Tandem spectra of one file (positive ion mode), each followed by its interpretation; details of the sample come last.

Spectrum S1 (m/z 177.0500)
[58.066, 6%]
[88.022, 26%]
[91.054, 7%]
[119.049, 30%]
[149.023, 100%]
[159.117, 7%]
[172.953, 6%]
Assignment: No confident formula. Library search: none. Retention time: 298 s.

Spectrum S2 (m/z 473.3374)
[76.040, 26%] = C2H6NO2+
[81.070, 9%] = C6H9+
[85.065, 12%] = C5H9O+
[95.086, 8%] = C7H11+
[112.076, 14%] = C6H10NO+
[114.091, 15%] = C6H12NO+
[133.061, 56%] = C4H9N2O3+
[135.117, 9%] = C10H15+
[149.132, 8%] = C11H17+
[159.117, 8%] = C12H15+
[213.164, 11%] = C16H21+
[215.179, 8%] = C16H23+
[323.273, 61%] = C24H35+
[341.284, 43%] = C24H37O+
[370.310, 19%] = C25H40NO+
[398.305, 100%] = C26H40NO2+ (C2H5NO2 lost)
[399.309, 12%]
[473.337, 7%] = C28H45N2O4+ precursor
Assignment: [M+H-H2O]+ of C28H46N2O5; probably CC(CCC(=O)NCC(=O)O)C1CCC2C3CCC4CC(NCC(=O)O)CCC4(C)C3CCC12C or a near isomer. Class: Steroids and steroid derivatives. (p = 0.84). Retention time: 335 s.
Candidates for C28H46N2O5 [M+H-H2O]+, with the chance of each: CC(CCC(=O)NCC(=O)O)C1CCC2C3CCC4CC(NCC(=O)O)CCC4(C)C3CCC12C (0.21); CC(CCC(=O)NCC(=O)NCC(=O)O)C1CCC2C3CCC4CC(O)CCC4(C)C3CCC12C (in silico) (0.04); none of these (0.75)

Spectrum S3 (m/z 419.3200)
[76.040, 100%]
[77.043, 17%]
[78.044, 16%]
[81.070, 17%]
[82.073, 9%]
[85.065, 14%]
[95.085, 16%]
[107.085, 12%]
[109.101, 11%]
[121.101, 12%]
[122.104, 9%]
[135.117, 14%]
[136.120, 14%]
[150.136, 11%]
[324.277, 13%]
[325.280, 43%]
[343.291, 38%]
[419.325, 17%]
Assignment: No confident formula. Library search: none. Retention time: 355 s.

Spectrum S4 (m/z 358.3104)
[81.070, 10%] = C6H9+
[95.085, 16%] = C7H11+
[100.076, 10%] = C5H10NO+
[107.085, 7%] = C8H11+
[109.101, 11%] = C8H13+
[114.091, 8%] = C6H12NO+
[121.101, 14%] = C9H13+
[135.117, 22%] = C10H15+
[149.132, 15%] = C11H17+
[159.117, 8%] = C12H15+
[161.132, 7%] = C12H17+
[163.149, 10%] = C12H19+
[175.148, 8%] = C13H19+
[177.127, 12%] = C12H17O+
[191.143, 7%] = C13H19O+
[323.273, 32%] = C24H35+ (H2O + NH3 lost)
[341.284, 39%] = C24H37O+ (NH3 lost)
[358.310, 100%] = C24H40NO+ precursor
Assignment: [M+H-H2O]+ of C24H41NO2; a weak lead is CC(CCC(N)=O)C1CCC2C3CCC4CC(O)CCC4(C)C3CCC12C or something close to it. Class: Steroids and steroid derivatives. (p = 0.51). Retention time: 365 s.
Candidates for C24H41NO2 [M+H-H2O]+, with the chance of each: CC(CCC(N)=O)C1CCC2C3CCC4CC(O)CCC4(C)C3CCC12C (0.28); CC(CCC(N)=O)C1CCC2C3C(O)CC4CCCCC4(C)C3CCC12C (0.16); none of these (0.56)

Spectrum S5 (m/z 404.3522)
[81.070, 9%] = C6H9+
[95.086, 10%] = C7H11+
[109.101, 9%] = C8H13+
[121.101, 10%] = C9H13+
[128.107, 27%] = C7H14NO+
[135.117, 14%] = C10H15+
[142.123, 10%] = C8H16NO+
[149.132, 11%] = C11H17+
[163.148, 8%] = C12H19+
[177.127, 12%] = C12H17O+
[196.169, 7%] = C12H22NO+
[210.186, 9%] = C13H24NO+
[222.185, 9%] = C14H24NO+
[323.273, 9%] = C24H35+ (C2H11NO2 lost)
[341.284, 9%] = C24H37O+ (C2H9NO lost)
[386.342, 100%] = C26H44NO+ (H2O lost)
[387.346, 14%]
[404.352, 70%] = C26H46NO2+ precursor
Assignment: [M+H]+ of C26H45NO2; a weak lead is CC(CCC(=O)N(C)C)C1CCC2C3CCC4CC(O)CCC4(C)C3CCC12C or something close to it. Class: Steroids and steroid derivatives. (p = 0.52). Retention time: 398 s.
Candidates for C26H45NO2 [M+H]+, with the chance of each: CC(CCC(=O)N(C)C)C1CCC2C3CCC4CC(O)CCC4(C)C3CCC12C (0.36); none of these (0.64)

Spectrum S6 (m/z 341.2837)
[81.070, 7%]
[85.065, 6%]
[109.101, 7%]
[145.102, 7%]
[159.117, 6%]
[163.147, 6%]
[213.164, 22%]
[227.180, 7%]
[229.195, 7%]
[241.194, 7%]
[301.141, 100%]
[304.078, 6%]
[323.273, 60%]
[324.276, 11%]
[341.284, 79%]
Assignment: The ion is C24H37O+. Retention time: 403 s.

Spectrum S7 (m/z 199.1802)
[72.044, 3%]
[74.097, 100%] = C4H12N+
[76.933, 3%]
[80.948, 2%]
[83.086, 8%] = C6H11+
[91.054, 7%] = C7H7+
[100.076, 30%] = C5H10NO+ (C6H13N lost)
[101.041, 2%]
[115.964, 3%]
[117.959, 20%]
[134.972, 3%]
[135.970, 9%]
[156.175, 4%]
[199.180, 33%] = C11H23N2O+ precursor
Assignment: Ion C11H23N2O+, likely [M+H]+ of C11H22N2O; structure open. Class: Organic carbonic acids and derivatives. (p = 0.74). Retention time: 515 s.
Candidates for C11H22N2O [M+H]+, with the chance of each: 3-cyclohexyl-1,1-diethylurea, CCN(CC)C(=O)NC1CCCCC1 (0.30); none of these (0.70)

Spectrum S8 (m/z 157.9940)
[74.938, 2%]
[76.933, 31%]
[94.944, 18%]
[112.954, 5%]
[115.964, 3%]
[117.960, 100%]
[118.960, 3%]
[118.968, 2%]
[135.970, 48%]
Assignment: Likely inorganic or metal-containing ion. (p = 0.80). Retention time: 713 s.

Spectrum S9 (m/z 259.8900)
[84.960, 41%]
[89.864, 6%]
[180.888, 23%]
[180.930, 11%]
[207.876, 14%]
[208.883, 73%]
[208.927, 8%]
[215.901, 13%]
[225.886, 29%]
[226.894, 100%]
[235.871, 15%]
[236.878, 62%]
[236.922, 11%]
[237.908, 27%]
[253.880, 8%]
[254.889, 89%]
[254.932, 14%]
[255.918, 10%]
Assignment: Likely inorganic or metal-containing ion. (p = 0.80). Retention time: 722 s.

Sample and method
Mass spectrometer: Q Exactive
Study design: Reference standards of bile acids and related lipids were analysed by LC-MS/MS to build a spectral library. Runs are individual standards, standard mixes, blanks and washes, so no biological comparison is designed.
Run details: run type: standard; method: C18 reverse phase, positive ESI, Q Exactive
Dataset: ONR Primary Bile acids
Tags: GNPS, Metabolomics, Bile acids
